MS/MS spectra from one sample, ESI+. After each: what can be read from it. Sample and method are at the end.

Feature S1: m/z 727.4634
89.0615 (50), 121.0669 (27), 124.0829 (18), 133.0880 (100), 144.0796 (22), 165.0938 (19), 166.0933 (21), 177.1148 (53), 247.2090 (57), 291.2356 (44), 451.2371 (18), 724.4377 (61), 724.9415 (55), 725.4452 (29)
Fragments with one fitting formula: 89.0615 C4H9O2+. tR 416 s.

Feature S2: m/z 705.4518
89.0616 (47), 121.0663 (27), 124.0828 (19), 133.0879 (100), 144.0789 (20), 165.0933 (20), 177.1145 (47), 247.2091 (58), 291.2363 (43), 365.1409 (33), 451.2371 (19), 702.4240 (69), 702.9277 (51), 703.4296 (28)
Fragments with one fitting formula: 89.0616 C4H9O2+. tR 416 s.

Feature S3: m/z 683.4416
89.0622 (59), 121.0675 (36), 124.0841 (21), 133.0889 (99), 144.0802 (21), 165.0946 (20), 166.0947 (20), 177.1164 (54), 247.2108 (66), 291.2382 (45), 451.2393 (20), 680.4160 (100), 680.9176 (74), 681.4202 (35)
Tentative composition C35H64NaO11+. A better scan would help confirm this. tR 417 s.

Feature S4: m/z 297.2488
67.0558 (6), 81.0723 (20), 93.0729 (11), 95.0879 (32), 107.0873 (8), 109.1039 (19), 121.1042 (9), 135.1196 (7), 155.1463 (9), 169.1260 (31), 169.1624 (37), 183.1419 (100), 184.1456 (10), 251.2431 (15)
Neutral losses: CH2O2 to 251.2431. Fragments with one fitting formula: 95.0879 C7H11+, 67.0558 C5H7+. tR 423 s.

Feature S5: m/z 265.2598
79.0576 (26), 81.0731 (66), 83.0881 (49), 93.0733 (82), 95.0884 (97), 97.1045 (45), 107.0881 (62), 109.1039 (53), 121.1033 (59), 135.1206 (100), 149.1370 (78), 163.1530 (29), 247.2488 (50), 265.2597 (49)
Neutral losses: H2O to 247.2488. tR 429 s.

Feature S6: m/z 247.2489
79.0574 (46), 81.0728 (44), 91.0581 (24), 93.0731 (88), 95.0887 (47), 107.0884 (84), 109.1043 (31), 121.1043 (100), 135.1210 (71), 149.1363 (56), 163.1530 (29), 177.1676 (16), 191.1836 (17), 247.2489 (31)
Not annotated. tR 429 s.

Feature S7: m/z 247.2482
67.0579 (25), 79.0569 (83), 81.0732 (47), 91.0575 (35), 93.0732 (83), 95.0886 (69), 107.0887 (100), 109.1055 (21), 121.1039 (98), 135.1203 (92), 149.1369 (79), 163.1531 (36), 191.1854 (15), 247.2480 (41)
Neutral losses: C4H8 to 191.1854. tR 433 s.

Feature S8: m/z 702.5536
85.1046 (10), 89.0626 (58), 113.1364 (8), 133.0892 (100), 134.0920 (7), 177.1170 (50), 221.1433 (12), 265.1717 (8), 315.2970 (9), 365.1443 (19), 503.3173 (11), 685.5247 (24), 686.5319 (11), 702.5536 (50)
Neutral losses: NH3 to 685.5247. tR 435 s.

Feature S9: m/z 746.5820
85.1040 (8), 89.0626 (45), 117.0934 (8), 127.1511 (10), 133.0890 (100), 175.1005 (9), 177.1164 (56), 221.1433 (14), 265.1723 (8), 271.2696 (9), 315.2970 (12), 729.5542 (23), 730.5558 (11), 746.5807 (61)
Neutral losses: NH3 to 729.5542. Fragments with one fitting formula: 117.0934 C6H13O2+. tR 435 s.

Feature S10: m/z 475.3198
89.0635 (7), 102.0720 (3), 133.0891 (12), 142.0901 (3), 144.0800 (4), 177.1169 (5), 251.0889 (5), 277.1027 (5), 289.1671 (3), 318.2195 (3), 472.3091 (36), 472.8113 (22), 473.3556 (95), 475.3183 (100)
Tentative composition C27H43N2O5+. This spectrum alone may not be enough to confirm it. Much of the strong signal is not assigned to this ion. tR 436 s.

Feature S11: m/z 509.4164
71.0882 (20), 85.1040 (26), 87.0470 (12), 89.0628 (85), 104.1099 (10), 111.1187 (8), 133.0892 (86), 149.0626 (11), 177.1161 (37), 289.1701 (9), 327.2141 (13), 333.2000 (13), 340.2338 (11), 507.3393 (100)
Fragments with one fitting formula: 111.1187 C8H15+. tR 438 s.

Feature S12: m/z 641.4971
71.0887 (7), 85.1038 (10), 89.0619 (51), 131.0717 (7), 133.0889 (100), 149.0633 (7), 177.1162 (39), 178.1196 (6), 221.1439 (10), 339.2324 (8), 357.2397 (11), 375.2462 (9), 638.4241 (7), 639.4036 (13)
Fragments with one fitting formula: 89.0619 C4H9O2+. tR 440 s.

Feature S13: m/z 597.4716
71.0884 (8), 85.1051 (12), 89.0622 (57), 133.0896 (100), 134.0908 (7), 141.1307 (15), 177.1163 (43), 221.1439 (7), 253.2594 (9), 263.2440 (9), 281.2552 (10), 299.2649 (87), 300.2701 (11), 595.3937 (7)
No confident match or formula. tR 442 s.

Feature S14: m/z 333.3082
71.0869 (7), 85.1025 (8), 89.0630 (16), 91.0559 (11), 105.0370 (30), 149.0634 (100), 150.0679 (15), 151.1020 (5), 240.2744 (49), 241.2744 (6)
Fragments with one fitting formula: 85.1025 C6H13+, 71.0869 C5H11+. tR 443 s.

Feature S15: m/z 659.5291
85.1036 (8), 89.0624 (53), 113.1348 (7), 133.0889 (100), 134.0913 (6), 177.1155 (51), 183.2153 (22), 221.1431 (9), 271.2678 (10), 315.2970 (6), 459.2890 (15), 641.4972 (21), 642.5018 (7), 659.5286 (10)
Fragments with one fitting formula: 113.1348 C8H17+. tR 453 s.

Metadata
Species: Homo sapiens
Mass spectrometer: maXis
Preparation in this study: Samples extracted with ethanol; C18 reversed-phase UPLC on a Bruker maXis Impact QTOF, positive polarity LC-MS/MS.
Clinical group: healthy late preterm infant
Method: C18 RP-UPLC maXis Impact positive mode
Material: feces
